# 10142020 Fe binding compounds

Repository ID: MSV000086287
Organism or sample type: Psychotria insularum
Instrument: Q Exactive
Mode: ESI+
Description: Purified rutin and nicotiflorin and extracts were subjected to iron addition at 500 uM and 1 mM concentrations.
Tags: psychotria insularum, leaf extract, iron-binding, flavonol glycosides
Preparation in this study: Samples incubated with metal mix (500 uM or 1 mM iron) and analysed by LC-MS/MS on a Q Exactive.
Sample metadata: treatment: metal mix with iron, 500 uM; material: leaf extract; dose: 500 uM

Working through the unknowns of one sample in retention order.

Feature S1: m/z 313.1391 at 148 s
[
85.029 | 999 [C4H5O2+]
145.050 | 535 [C6H9O4+]
127.039 | 349 [C6H7O3+]
97.029 | 342 [C5H5O2+]
180.087 | 102 [C6H14NO5+]
91.040 | 96 [C3H7O3+]
99.044 | 72 [C5H7O2+]
109.029 | 57 [C6H5O2+]
163.060 | 50
107.050 | 49 [C7H7O+]
]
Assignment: [M+NH4]+ of C14H17NO6; probably Prulaurasin, N#CC(OC1OC(CO)C(O)C(O)C1O)c1ccccc1 or a near isomer.
Candidates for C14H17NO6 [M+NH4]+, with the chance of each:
Prulaurasin, N#CC(OC1OC(CO)C(O)C(O)C1O)c1ccccc1 0.84
[C-]#[N+]C(OC1OC(CO)C(O)C(O)C1O)c1ccccc1 0.05
N#CCc1ccc(OC2OC(CO)C(O)C(O)C2O)cc1 0.04
other 0.07

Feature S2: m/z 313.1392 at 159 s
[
85.029 | 999 [C4H5O2+]
145.050 | 619 [C6H9O4+]
127.039 | 332 [C6H7O3+]
97.029 | 303 [C5H5O2+]
180.087 | 125 [C6H14NO5+]
107.050 | 92 [C7H7O+]
91.040 | 77 [C3H7O3+]
313.140 | 59 [C14H21N2O6+ (precursor)]
99.045 | 57 [C5H7O2+]
163.060 | 53 [C6H11O5+]
]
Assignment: [M+NH4]+ of C14H17NO6; probably Prulaurasin, N#CC(OC1OC(CO)C(O)C(O)C1O)c1ccccc1 or a near isomer.
Candidates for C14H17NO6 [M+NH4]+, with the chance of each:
Prulaurasin, N#CC(OC1OC(CO)C(O)C(O)C1O)c1ccccc1 0.84
[C-]#[N+]C(OC1OC(CO)C(O)C(O)C1O)c1ccccc1 0.05
N#CCc1ccc(OC2OC(CO)C(O)C(O)C2O)cc1 0.04
other 0.07

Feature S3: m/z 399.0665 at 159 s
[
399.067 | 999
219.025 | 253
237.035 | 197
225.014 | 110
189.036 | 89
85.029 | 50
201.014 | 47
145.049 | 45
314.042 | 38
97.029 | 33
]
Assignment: By mass alone: 97.029 C5H5O2+, 85.029 C4H5O2+.

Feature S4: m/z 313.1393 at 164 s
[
85.029 | 999 [C4H5O2+]
145.050 | 617 [C6H9O4+]
127.039 | 400 [C6H7O3+]
97.029 | 292 [C5H5O2+]
180.087 | 120 [C6H14NO5+]
107.050 | 83 [C7H7O+]
109.029 | 76 [C6H5O2+]
91.040 | 60 [C3H7O3+]
81.034 | 51 [C5H5O+]
313.139 | 46 [C14H21N2O6+ (precursor)]
]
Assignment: [M+NH4]+ of C14H17NO6; probably Prulaurasin, N#CC(OC1OC(CO)C(O)C(O)C1O)c1ccccc1 or a near isomer. Likely class: Organooxygen compounds.
Candidates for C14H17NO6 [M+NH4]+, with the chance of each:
Prulaurasin, N#CC(OC1OC(CO)C(O)C(O)C1O)c1ccccc1 0.84
[C-]#[N+]C(OC1OC(CO)C(O)C(O)C1O)c1ccccc1 0.05
N#CCc1ccc(OC2OC(CO)C(O)C(O)C2O)cc1 0.04
other 0.07

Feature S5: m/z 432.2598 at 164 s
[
207.138 | 999 [C13H19O2+]
105.070 | 530 [C8H9+]
225.149 | 206 [C13H21O3+]
123.081 | 191 [C8H11O+]
159.117 | 151 [C12H15+]
161.133 | 150 [C12H17+]
147.117 | 148 [C11H15+]
121.065 | 134 [C8H9O+]
331.132 | 124
189.127 | 104 [C13H17O+]
]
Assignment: C21H38NO8+; most likely C21H34O8 as [M+NH4]+. No structure assigned.

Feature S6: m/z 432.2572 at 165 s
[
207.138 | 999 [C13H19O2+]
105.070 | 300 [C8H9+]
159.117 | 169 [C12H15+]
147.117 | 156 [C11H15+]
189.127 | 132 [C13H17O+]
123.081 | 122 [C8H11O+]
225.149 | 121 [C13H21O3+]
161.133 | 108 [C12H17+]
121.065 | 106 [C8H9O+]
137.096 | 68 [C9H13O+]
]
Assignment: C21H38NO8+; most likely C21H34O8 as [M+NH4]+. No structure assigned.

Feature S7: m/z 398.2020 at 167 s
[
85.029 | 999 [C4H5O2+]
97.029 | 907 [C5H5O2+]
145.050 | 896 [C6H9O4+]
115.039 | 595 [C5H7O3+]
127.039 | 586 [C6H7O3+]
163.060 | 210 [C6H11O5+]
295.103 | 195 [C11H19O9+]
241.071 | 157
259.082 | 134
109.029 | 127 [C6H5O2+]
]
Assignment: [M+NH4]+ of C16H28O10; a weak lead is C=C(C)CCOC1OC(COC2OCC(O)C(O)C2O)C(O)C(O)C1O or something close to it.
Candidates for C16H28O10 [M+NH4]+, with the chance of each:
C=C(C)CCOC1OC(COC2OCC(O)C(O)C2O)C(O)C(O)C1O 0.08
C=C(C)CCOC1OC(COC2OC(CO)C(O)C2O)C(O)C(O)C1O 0.05
CCC=CCOC1OC(COC2OCC(O)C(O)C2O)C(O)C(O)C1O 0.05
other 0.82

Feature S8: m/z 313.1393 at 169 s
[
85.029 | 999 [C4H5O2+]
145.050 | 549 [C6H9O4+]
127.039 | 370 [C6H7O3+]
97.029 | 296 [C5H5O2+]
180.087 | 102 [C6H14NO5+]
109.029 | 70 [C6H5O2+]
107.050 | 67 [C7H7O+]
91.040 | 59 [C3H7O3+]
99.045 | 51 [C5H7O2+]
163.061 | 41 [C6H11O5+]
]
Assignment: [M+NH4]+ of C14H17NO6; probably Prulaurasin, N#CC(OC1OC(CO)C(O)C(O)C1O)c1ccccc1 or a near isomer. Likely class: Organooxygen compounds.
Candidates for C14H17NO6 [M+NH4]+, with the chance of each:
Prulaurasin, N#CC(OC1OC(CO)C(O)C(O)C1O)c1ccccc1 0.84
[C-]#[N+]C(OC1OC(CO)C(O)C(O)C1O)c1ccccc1 0.05
N#CCc1ccc(OC2OC(CO)C(O)C(O)C2O)cc1 0.04
other 0.07

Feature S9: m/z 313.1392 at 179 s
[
85.029 | 999 [C4H5O2+]
145.050 | 566 [C6H9O4+]
127.039 | 347 [C6H7O3+]
97.029 | 309 [C5H5O2+]
180.087 | 116 [C6H14NO5+]
99.045 | 95 [C5H7O2+]
107.050 | 85 [C7H7O+]
109.029 | 56 [C6H5O2+]
254.712 | 52
280.123 | 51
]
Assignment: [M+NH4]+ of C14H17NO6; probably Prulaurasin, N#CC(OC1OC(CO)C(O)C(O)C1O)c1ccccc1 or a near isomer.
Candidates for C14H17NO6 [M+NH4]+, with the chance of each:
Prulaurasin, N#CC(OC1OC(CO)C(O)C(O)C1O)c1ccccc1 0.84
[C-]#[N+]C(OC1OC(CO)C(O)C(O)C1O)c1ccccc1 0.05
N#CCc1ccc(OC2OC(CO)C(O)C(O)C2O)cc1 0.04
other 0.07

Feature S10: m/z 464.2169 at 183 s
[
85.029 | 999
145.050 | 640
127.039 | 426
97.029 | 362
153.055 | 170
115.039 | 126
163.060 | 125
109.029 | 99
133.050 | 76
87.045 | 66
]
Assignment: By mass alone: 115.039 C5H7O3+, 109.029 C6H5O2+, 97.029 C5H5O2+, 87.045 C4H7O2+, 85.029 C4H5O2+.

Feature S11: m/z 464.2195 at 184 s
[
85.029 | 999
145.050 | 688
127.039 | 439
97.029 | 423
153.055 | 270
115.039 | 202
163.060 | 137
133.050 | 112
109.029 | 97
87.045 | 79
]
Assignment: By mass alone: 115.039 C5H7O3+, 109.029 C6H5O2+, 97.029 C5H5O2+, 87.045 C4H7O2+, 85.029 C4H5O2+. Formula candidates: C24H35NO6P+ 0.31.

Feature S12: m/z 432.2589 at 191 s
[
147.044 | 999 [C9H7O2+]
207.138 | 743 [C13H19O2+]
189.128 | 248 [C13H17O+]
105.070 | 201 [C8H9+]
171.117 | 151 [C13H15+]
135.080 | 124 [C9H11O+]
147.117 | 105 [C11H15+]
225.148 | 98
119.086 | 85 [C9H11+]
147.081 | 56 [C10H11O+]
]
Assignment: C21H38NO8+; most likely C21H34O8 as [M+NH4]+. No structure assigned.

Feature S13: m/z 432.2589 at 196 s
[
147.044 | 999 [C9H7O2+]
207.138 | 279 [C13H19O2+]
105.070 | 252 [C8H9+]
89.060 | 238 [C4H9O2+]
133.086 | 180 [C6H13O3+]
189.127 | 124 [C13H17O+]
415.254 | 87
171.117 | 86 [C13H15+]
121.065 | 74 [C8H9O+]
331.130 | 67
]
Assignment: Best ion formula, uncertain: C21H38NO8+.

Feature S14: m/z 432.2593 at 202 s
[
147.044 | 999 [C9H7O2+]
89.060 | 167 [C4H9O2+]
189.128 | 135 [C13H17O+]
133.086 | 130 [C6H13O3+]
105.070 | 73 [C8H9+]
415.255 | 51
225.149 | 41 [C13H21O3+]
119.050 | 41 [C8H7O+]
207.139 | 33
177.112 | 29
]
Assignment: Best ion formula, uncertain: C21H38NO8+. A better scan would help confirm this.

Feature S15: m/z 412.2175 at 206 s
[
115.039 | 999 [C5H7O3+]
97.029 | 896 [C5H5O2+]
133.050 | 612 [C5H9O4+]
85.029 | 594 [C4H5O2+]
87.045 | 437 [C4H7O2+]
145.050 | 274 [C6H9O4+]
127.039 | 203 [C6H7O3+]
150.076 | 147 [C5H12NO4+]
83.086 | 140 [C6H11+]
163.060 | 62 [C6H11O5+]
]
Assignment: [M+NH4]+ of C17H30O10; probably 3-Hexenylvicianoside, CCC=CCCOC1OC(COC2OCC(O)C(O)C2O)C(O)C(O)C1O or a near isomer.
Candidates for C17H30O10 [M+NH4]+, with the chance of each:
3-Hexenylvicianoside, CCC=CCCOC1OC(COC2OCC(O)C(O)C2O)C(O)C(O)C1O 0.39
CCC=CCCOC1OC(COC2OC(CO)C(O)C2O)C(O)C(O)C1O 0.09
CCC=CCCOC1OC(COC2OCC(O)(CO)C2O)C(O)C(O)C1O 0.04
other 0.48

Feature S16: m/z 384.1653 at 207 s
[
147.044 | 999 [C9H7O2+]
123.117 | 172 [C9H15+]
141.128 | 143 [C9H17O+]
314.018 | 100
187.133 | 98 [C10H19O3+]
81.071 | 71 [C6H9+]
313.987 | 63
119.049 | 61 [C8H7O+]
170.091 | 42
140.897 | 42
]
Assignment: Best ion formula, uncertain: C18H26NO8+.
Candidates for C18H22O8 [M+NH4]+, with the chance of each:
CCOC1(C(=O)O)CC(O)C(O)C(OC(=O)C=Cc2ccc(O)cc2)C1 0.11
CCOC(=O)C1(O)CC(O)C(O)C(OC(=O)C=Cc2ccc(O)cc2)C1 0.06
O=C(O)CCC1(O)CC(O)C(O)C(OC(=O)C=Cc2ccc(O)cc2)C1 0.05
CCOC(=O)C1(O)CC(O)C(OC(=O)C=Cc2ccc(O)cc2)C(O)C1 (in silico) 0.04
other 0.74

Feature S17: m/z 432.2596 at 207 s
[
189.128 | 999 [C13H17O+]
105.070 | 700 [C8H9+]
147.044 | 636 [C9H7O2+]
225.148 | 399
89.060 | 294 [C4H9O2+]
207.138 | 259 [C13H19O2+]
133.086 | 259 [C6H13O3+]
137.096 | 238 [C9H13O+]
181.123 | 207 [C11H17O2+]
147.117 | 184 [C11H15+]
]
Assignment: Best ion formula, uncertain: C21H38NO8+. A better scan would help confirm this.

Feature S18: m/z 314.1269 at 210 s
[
181.123 | 999
121.102 | 831 [C9H13+]
163.112 | 816 [C11H15O+]
135.117 | 445 [C10H15+]
81.071 | 321 [C6H9+]
93.070 | 290 [C7H9+]
199.133 | 238
95.086 | 189 [C7H11+]
107.086 | 167 [C8H11+]
217.144 | 142 [C11H21O4+ (H3NO3S lost)]
]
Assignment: C11H24NO7S+; most likely C11H20O7S as [M+NH4]+. No structure assigned.

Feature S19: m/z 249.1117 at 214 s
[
249.112 | 999 [C14H17O4+ (precursor)]
231.065 | 166
159.081 | 161 [C11H11O+ (C3H6O3 lost)]
187.076 | 134 [C12H11O2+ (C2H6O2 lost)]
189.091 | 62 [C12H13O2+ (C2H4O2 lost)]
131.085 | 49 [C10H11+]
231.101 | 47
107.086 | 42 [C8H11+]
100.132 | 35
]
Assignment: The ion is C14H17O4+.

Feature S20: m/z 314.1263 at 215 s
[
181.123 | 999
163.112 | 736 [C11H15O+]
121.102 | 648 [C9H13+]
135.117 | 326 [C10H15+]
81.071 | 311 [C6H9+]
199.133 | 245
95.086 | 225 [C7H11+]
93.070 | 199 [C7H9+]
155.107 | 195 [C9H15O2+]
217.144 | 161 [C11H21O4+ (H3NO3S lost)]
]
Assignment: C11H24NO7S+; most likely C11H20O7S as [M+NH4]+. No structure assigned.

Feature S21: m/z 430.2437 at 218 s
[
216.123 | 999 [C10H18NO4+]
430.244 | 413 [C21H36NO8+ (precursor)]
159.065 | 246 [C7H11O4+ (*CCOC(=O)CCC(=O)OC)]
123.117 | 224 [C9H15+]
115.039 | 90 [C5H7O3+ (*C(=O)CCC(=O)OC)]
81.071 | 71 [C6H9+]
102.092 | 62 [C5H12NO+]
84.081 | 53 [C5H10N+ tetrahydropyridinium (piperidine type)]
99.045 | 52 [C5H7O2+]
176.092 | 43 [C7H14NO4+]
]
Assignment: Likely COC(=O)CCC(=O)OCCN1C(C)(C)CC(OC(=O)CCC(=O)OC)CC1(C)C (C21H35NO8, [M+H]+).
Candidates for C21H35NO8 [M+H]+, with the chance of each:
COC(=O)CCC(=O)OCCN1C(C)(C)CC(OC(=O)CCC(=O)OC)CC1(C)C 0.78
other 0.22

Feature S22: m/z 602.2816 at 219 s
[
167.071 | 999 [C9H11O3+]
193.086 | 232 [C11H13O3+]
405.191 | 229 [C22H29O7+]
163.076 | 202 [C10H11O2+]
355.154 | 132
387.181 | 105
161.060 | 75 [C10H9O2+]
181.086 | 56 [C10H13O3+]
131.050 | 49 [C9H7O+]
233.117 | 49 [C14H17O3+]
]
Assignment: [M+NH4]+ of C28H40O13; a weak lead is COc1cc(CC(CO)C(COC2OC(CO)C(O)C(O)C2O)Cc2cc(OC)c(O)c(OC)c2)cc(OC)c1O or something close to it.
Candidates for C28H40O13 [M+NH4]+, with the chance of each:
COc1cc(CC(CO)C(COC2OC(CO)C(O)C(O)C2O)Cc2cc(OC)c(O)c(OC)c2)cc(OC)c1O 0.23
COCC(Cc1cc(OC)c(O)c(OC)c1)C(COC1OC(CO)C(O)C(O)C1O)Cc1cc(O)c(O)c(OC)c1 0.04
COc1cc(CC(CO)C(CO)Cc2cc(OC)c(OC3OC(CO)C(O)C(O)C3O)c(OC)c2)cc(OC)c1O 0.03
other 0.70

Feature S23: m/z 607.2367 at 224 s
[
607.237 | 999 [C28H40NaO13+ (precursor)]
445.185 | 247 [C22H30NaO8+]
189.052 | 124 [C9H10NaO3+]
314.050 | 63
314.017 | 56
314.081 | 55
444.177 | 46 [C22H29NaO8+•]
133.129 | 29
]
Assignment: [M+Na]+ of C28H40O13; a weak lead is COc1cc(CC(CO)C(CO)Cc2cc(OC)c(OC3OC(CO)C(O)C(O)C3O)c(OC)c2)cc(OC)c1O or something close to it.
Candidates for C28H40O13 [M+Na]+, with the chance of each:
COc1cc(CC(CO)C(CO)Cc2cc(OC)c(OC3OC(CO)C(O)C(O)C3O)c(OC)c2)cc(OC)c1O 0.41
COc1cc(CC(CO)C(COC2OC(CO)C(O)C(O)C2O)Cc2cc(OC)c(O)c(OC)c2)cc(OC)c1O 0.18
COCC(Cc1cc(OC)c(O)c(OC)c1)C(COC1OC(CO)C(O)C(O)C1O)Cc1cc(O)c(O)c(OC)c1 0.03
other 0.38

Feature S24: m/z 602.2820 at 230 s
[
167.071 | 999 [C9H11O3+]
193.086 | 240 [C11H13O3+]
405.192 | 230 [C22H29O7+]
163.075 | 185 [C10H11O2+]
387.181 | 142
355.153 | 109
161.060 | 79 [C10H9O2+]
181.086 | 78 [C10H13O3+]
237.113 | 48 [C13H17O4+]
177.091 | 48 [C11H13O2+]
]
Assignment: [M+NH4]+ of C28H40O13; a weak lead is COc1cc(CC(CO)C(COC2OC(CO)C(O)C(O)C2O)Cc2cc(OC)c(O)c(OC)c2)cc(OC)c1O or something close to it.
Candidates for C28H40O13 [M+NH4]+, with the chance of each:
COc1cc(CC(CO)C(COC2OC(CO)C(O)C(O)C2O)Cc2cc(OC)c(O)c(OC)c2)cc(OC)c1O 0.23
COCC(Cc1cc(OC)c(O)c(OC)c1)C(COC1OC(CO)C(O)C(O)C1O)Cc1cc(O)c(O)c(OC)c1 0.04
COc1cc(CC(CO)C(CO)Cc2cc(OC)c(OC3OC(CO)C(O)C(O)C3O)c(OC)c2)cc(OC)c1O 0.03
other 0.70

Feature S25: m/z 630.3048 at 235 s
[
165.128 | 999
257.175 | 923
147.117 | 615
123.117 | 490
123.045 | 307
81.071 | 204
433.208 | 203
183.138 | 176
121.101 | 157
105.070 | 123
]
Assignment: By mass alone: 147.117 C11H15+, 123.117 C9H15+, 123.045 C7H7O2+, 121.101 C9H13+, 105.070 C8H9+, 81.071 C6H9+. Formula candidates: C30H49NO11P+ 0.44.

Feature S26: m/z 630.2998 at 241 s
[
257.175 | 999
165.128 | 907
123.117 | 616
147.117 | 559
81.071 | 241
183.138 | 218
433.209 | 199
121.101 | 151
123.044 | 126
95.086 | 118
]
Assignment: By mass alone: 147.117 C11H15+, 123.117 C9H15+, 121.101 C9H13+, 95.086 C7H11+, 81.071 C6H9+.

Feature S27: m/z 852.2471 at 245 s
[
163.039 | 999 [C9H7O3+]
273.076 | 777 [C15H13O5+]
301.071 | 437 [C16H13O6+]
247.060 | 305 [C13H11O5+]
259.061 | 297 [C14H11O5+]
403.081 | 279 [C23H15O7+]
393.097 | 267 [C22H17O7+]
139.039 | 246 [C7H7O3+]
463.104 | 178 [C25H19O9+]
147.044 | 176 [C9H7O2+]
]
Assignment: [M+NH4]+ of C45H38O16; a weak lead is Oc1ccc(C2c3c4c(c(O)c(C5c6ccc(O)cc6OC(c6ccc(O)c(O)c6)C5O)c3OC(c3ccc(O)c(O)c3)C2O)CC(O)C(c2ccc(O)c(O)c2)O4)c(O)c1 or something close to it.
Candidates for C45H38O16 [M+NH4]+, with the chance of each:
Fisetinidol-(4beta->8)-catechin-(6->4beta)-ent-fisetinidol, Oc1ccc2c(c1)OC(c1ccc(O)c(O)c1)C(O)C2c1c(O)c2c(c(C3c4ccc(O)cc4OC(c4ccc(O)c(O)c4)C3O)c1O)OC(c1ccc(O)c(O)c1)C(O)C2 0.19
Oc1ccc(C2c3c(O)c(C4c5ccc(O)cc5OC(c5ccc(O)c(O)c5)C4O)c4c(c3OC(c3ccc(O)c(O)c3)C2O)CC(O)C(c2ccc(O)c(O)c2)O4)c(O)c1 0.10
Oc1ccc(C2c3c4c(c(O)c(C5c6ccc(O)cc6OC(c6ccc(O)c(O)c6)C5O)c3OC(c3ccc(O)c(O)c3)C2O)CC(O)C(c2ccc(O)c(O)c2)O4)c(O)c1 0.03
other 0.68

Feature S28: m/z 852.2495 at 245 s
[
163.039 | 999 [C9H7O3+]
273.076 | 728 [C15H13O5+]
301.071 | 469 [C16H13O6+]
247.060 | 304 [C13H11O5+]
259.061 | 302 [C14H11O5+]
403.080 | 260 [C23H15O7+]
147.044 | 226 [C9H7O2+]
393.099 | 222 [C22H17O7+]
139.040 | 221 [C7H7O3+]
463.102 | 195 [C25H19O9+]
]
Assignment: [M+NH4]+ of C45H38O16; a weak lead is Oc1ccc(C2c3c4c(c(O)c(C5c6ccc(O)cc6OC(c6ccc(O)c(O)c6)C5O)c3OC(c3ccc(O)c(O)c3)C2O)CC(O)C(c2ccc(O)c(O)c2)O4)c(O)c1 or something close to it. Likely class: Flavonoids.
Candidates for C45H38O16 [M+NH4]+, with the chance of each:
Fisetinidol-(4beta->8)-catechin-(6->4beta)-ent-fisetinidol, Oc1ccc2c(c1)OC(c1ccc(O)c(O)c1)C(O)C2c1c(O)c2c(c(C3c4ccc(O)cc4OC(c4ccc(O)c(O)c4)C3O)c1O)OC(c1ccc(O)c(O)c1)C(O)C2 0.19
Oc1ccc(C2c3c(O)c(C4c5ccc(O)cc5OC(c5ccc(O)c(O)c5)C4O)c4c(c3OC(c3ccc(O)c(O)c3)C2O)CC(O)C(c2ccc(O)c(O)c2)O4)c(O)c1 0.10
Oc1ccc(C2c3c4c(c(O)c(C5c6ccc(O)cc6OC(c6ccc(O)c(O)c6)C5O)c3OC(c3ccc(O)c(O)c3)C2O)CC(O)C(c2ccc(O)c(O)c2)O4)c(O)c1 0.03
other 0.68

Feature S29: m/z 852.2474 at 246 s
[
163.039 | 999 [C9H7O3+]
273.076 | 723 [C15H13O5+]
301.071 | 436 [C16H13O6+]
247.060 | 258 [C13H11O5+]
403.083 | 239 [C23H15O7+]
259.061 | 188 [C14H11O5+]
139.039 | 182 [C7H7O3+]
463.103 | 159 [C25H19O9+]
393.099 | 155 [C22H17O7+]
147.044 | 153 [C9H7O2+]
]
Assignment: [M+NH4]+ of C45H38O16; a weak lead is Oc1ccc(C2c3c4c(c(O)c(C5c6ccc(O)cc6OC(c6ccc(O)c(O)c6)C5O)c3OC(c3ccc(O)c(O)c3)C2O)CC(O)C(c2ccc(O)c(O)c2)O4)c(O)c1 or something close to it.
Candidates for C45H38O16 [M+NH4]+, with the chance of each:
Fisetinidol-(4beta->8)-catechin-(6->4beta)-ent-fisetinidol, Oc1ccc2c(c1)OC(c1ccc(O)c(O)c1)C(O)C2c1c(O)c2c(c(C3c4ccc(O)cc4OC(c4ccc(O)c(O)c4)C3O)c1O)OC(c1ccc(O)c(O)c1)C(O)C2 0.19
Oc1ccc(C2c3c(O)c(C4c5ccc(O)cc5OC(c5ccc(O)c(O)c5)C4O)c4c(c3OC(c3ccc(O)c(O)c3)C2O)CC(O)C(c2ccc(O)c(O)c2)O4)c(O)c1 0.10
Oc1ccc(C2c3c4c(c(O)c(C5c6ccc(O)cc6OC(c6ccc(O)c(O)c6)C5O)c3OC(c3ccc(O)c(O)c3)C2O)CC(O)C(c2ccc(O)c(O)c2)O4)c(O)c1 0.03
other 0.68

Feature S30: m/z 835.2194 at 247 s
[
163.039 | 999 [C9H7O3+]
273.075 | 891 [C15H13O5+]
301.071 | 657 [C16H13O6+]
247.060 | 360 [C13H11O5+]
259.060 | 298 [C14H11O5+]
403.082 | 298 [C23H15O7+]
147.044 | 296 [C9H7O2+]
139.039 | 234 [C7H7O3+]
361.071 | 203 [C21H13O6+]
123.044 | 201 [C7H7O2+]
]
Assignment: [M+H]+ of C45H38O16; a weak lead is Oc1ccc(C2c3c4c(c(O)c(C5c6ccc(O)cc6OC(c6ccc(O)c(O)c6)C5O)c3OC(c3ccc(O)c(O)c3)C2O)CC(O)C(c2ccc(O)c(O)c2)O4)c(O)c1 or something close to it.
Candidates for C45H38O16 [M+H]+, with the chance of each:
Fisetinidol-(4beta->8)-catechin-(6->4beta)-ent-fisetinidol, Oc1ccc2c(c1)OC(c1ccc(O)c(O)c1)C(O)C2c1c(O)c2c(c(C3c4ccc(O)cc4OC(c4ccc(O)c(O)c4)C3O)c1O)OC(c1ccc(O)c(O)c1)C(O)C2 0.14
Oc1ccc(C2c3c(O)c(C4c5ccc(O)cc5OC(c5ccc(O)c(O)c5)C4O)c4c(c3OC(c3ccc(O)c(O)c3)C2O)CC(O)C(c2ccc(O)c(O)c2)O4)c(O)c1 0.07
Oc1ccc(C2c3c4c(c(O)c(C5c6ccc(O)cc6OC(c6ccc(O)c(O)c6)C5O)c3OC(c3ccc(O)c(O)c3)C2O)CC(O)C(c2ccc(O)c(O)c2)O4)c(O)c1 0.04
other 0.75

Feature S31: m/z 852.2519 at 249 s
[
163.039 | 999 [C9H7O3+]
273.076 | 862 [C15H13O5+]
301.071 | 590 [C16H13O6+]
247.060 | 297 [C13H11O5+]
403.082 | 295 [C23H15O7+]
139.039 | 258 [C7H7O3+]
259.061 | 197 [C14H11O5+]
147.045 | 196 [C9H7O2+]
123.045 | 177 [C7H7O2+]
463.105 | 170 [C25H19O9+]
]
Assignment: [M+NH4]+ of C45H38O16; a weak lead is Oc1ccc(C2c3c4c(c(O)c(C5c6ccc(O)cc6OC(c6ccc(O)c(O)c6)C5O)c3OC(c3ccc(O)c(O)c3)C2O)CC(O)C(c2ccc(O)c(O)c2)O4)c(O)c1 or something close to it. Likely class: Flavonoids.
Candidates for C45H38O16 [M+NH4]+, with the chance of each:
Fisetinidol-(4beta->8)-catechin-(6->4beta)-ent-fisetinidol, Oc1ccc2c(c1)OC(c1ccc(O)c(O)c1)C(O)C2c1c(O)c2c(c(C3c4ccc(O)cc4OC(c4ccc(O)c(O)c4)C3O)c1O)OC(c1ccc(O)c(O)c1)C(O)C2 0.19
Oc1ccc(C2c3c(O)c(C4c5ccc(O)cc5OC(c5ccc(O)c(O)c5)C4O)c4c(c3OC(c3ccc(O)c(O)c3)C2O)CC(O)C(c2ccc(O)c(O)c2)O4)c(O)c1 0.10
Oc1ccc(C2c3c4c(c(O)c(C5c6ccc(O)cc6OC(c6ccc(O)c(O)c6)C5O)c3OC(c3ccc(O)c(O)c3)C2O)CC(O)C(c2ccc(O)c(O)c2)O4)c(O)c1 0.03
other 0.68

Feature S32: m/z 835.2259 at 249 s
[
163.039 | 999 [C9H7O3+]
273.076 | 935 [C15H13O5+]
301.071 | 735 [C16H13O6+]
247.061 | 325 [C13H11O5+]
139.039 | 281 [C7H7O3+]
403.081 | 274 [C23H15O7+]
259.061 | 262 [C14H11O5+]
147.044 | 256 [C9H7O2+]
393.097 | 244 [C22H17O7+]
123.044 | 200 [C7H7O2+]
]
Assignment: [M+H]+ of C45H38O16; a weak lead is Oc1ccc(C2c3c4c(c(O)c(C5c6ccc(O)cc6OC(c6ccc(O)c(O)c6)C5O)c3OC(c3ccc(O)c(O)c3)C2O)CC(O)C(c2ccc(O)c(O)c2)O4)c(O)c1 or something close to it. Likely class: Flavonoids.
Candidates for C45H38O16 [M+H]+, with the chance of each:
Fisetinidol-(4beta->8)-catechin-(6->4beta)-ent-fisetinidol, Oc1ccc2c(c1)OC(c1ccc(O)c(O)c1)C(O)C2c1c(O)c2c(c(C3c4ccc(O)cc4OC(c4ccc(O)c(O)c4)C3O)c1O)OC(c1ccc(O)c(O)c1)C(O)C2 0.14
Oc1ccc(C2c3c(O)c(C4c5ccc(O)cc5OC(c5ccc(O)c(O)c5)C4O)c4c(c3OC(c3ccc(O)c(O)c3)C2O)CC(O)C(c2ccc(O)c(O)c2)O4)c(O)c1 0.07
Oc1ccc(C2c3c4c(c(O)c(C5c6ccc(O)cc6OC(c6ccc(O)c(O)c6)C5O)c3OC(c3ccc(O)c(O)c3)C2O)CC(O)C(c2ccc(O)c(O)c2)O4)c(O)c1 0.04
other 0.75

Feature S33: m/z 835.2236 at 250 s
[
163.039 | 999 [C9H7O3+]
273.076 | 807 [C15H13O5+]
301.071 | 674 [C16H13O6+]
147.044 | 322 [C9H7O2+]
139.039 | 286 [C7H7O3+]
259.061 | 267 [C14H11O5+]
403.081 | 264 [C23H15O7+]
247.061 | 208 [C13H11O5+]
205.050 | 202 [C11H9O4+]
271.061 | 189 [C15H11O5+]
]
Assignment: [M+H]+ of C45H38O16; a weak lead is Oc1ccc(C2c3c4c(c(O)c(C5c6ccc(O)cc6OC(c6ccc(O)c(O)c6)C5O)c3OC(c3ccc(O)c(O)c3)C2O)CC(O)C(c2ccc(O)c(O)c2)O4)c(O)c1 or something close to it. Likely class: Flavonoids.
Candidates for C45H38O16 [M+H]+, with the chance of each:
Fisetinidol-(4beta->8)-catechin-(6->4beta)-ent-fisetinidol, Oc1ccc2c(c1)OC(c1ccc(O)c(O)c1)C(O)C2c1c(O)c2c(c(C3c4ccc(O)cc4OC(c4ccc(O)c(O)c4)C3O)c1O)OC(c1ccc(O)c(O)c1)C(O)C2 0.14
Oc1ccc(C2c3c(O)c(C4c5ccc(O)cc5OC(c5ccc(O)c(O)c5)C4O)c4c(c3OC(c3ccc(O)c(O)c3)C2O)CC(O)C(c2ccc(O)c(O)c2)O4)c(O)c1 0.07
Oc1ccc(C2c3c4c(c(O)c(C5c6ccc(O)cc6OC(c6ccc(O)c(O)c6)C5O)c3OC(c3ccc(O)c(O)c3)C2O)CC(O)C(c2ccc(O)c(O)c2)O4)c(O)c1 0.04
other 0.75

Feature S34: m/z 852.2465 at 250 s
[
163.039 | 999 [C9H7O3+]
273.076 | 889 [C15H13O5+]
301.071 | 498 [C16H13O6+]
403.081 | 285 [C23H15O7+]
247.060 | 256 [C13H11O5+]
147.044 | 212 [C9H7O2+]
259.061 | 198 [C14H11O5+]
393.097 | 194 [C22H17O7+]
139.039 | 178 [C7H7O3+]
361.072 | 171 [C21H13O6+]
]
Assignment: [M+NH4]+ of C45H38O16; a weak lead is Oc1ccc(C2c3c4c(c(O)c(C5c6ccc(O)cc6OC(c6ccc(O)c(O)c6)C5O)c3OC(c3ccc(O)c(O)c3)C2O)CC(O)C(c2ccc(O)c(O)c2)O4)c(O)c1 or something close to it.
Candidates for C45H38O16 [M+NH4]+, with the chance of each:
Fisetinidol-(4beta->8)-catechin-(6->4beta)-ent-fisetinidol, Oc1ccc2c(c1)OC(c1ccc(O)c(O)c1)C(O)C2c1c(O)c2c(c(C3c4ccc(O)cc4OC(c4ccc(O)c(O)c4)C3O)c1O)OC(c1ccc(O)c(O)c1)C(O)C2 0.19
Oc1ccc(C2c3c(O)c(C4c5ccc(O)cc5OC(c5ccc(O)c(O)c5)C4O)c4c(c3OC(c3ccc(O)c(O)c3)C2O)CC(O)C(c2ccc(O)c(O)c2)O4)c(O)c1 0.10
Oc1ccc(C2c3c4c(c(O)c(C5c6ccc(O)cc6OC(c6ccc(O)c(O)c6)C5O)c3OC(c3ccc(O)c(O)c3)C2O)CC(O)C(c2ccc(O)c(O)c2)O4)c(O)c1 0.03
other 0.68
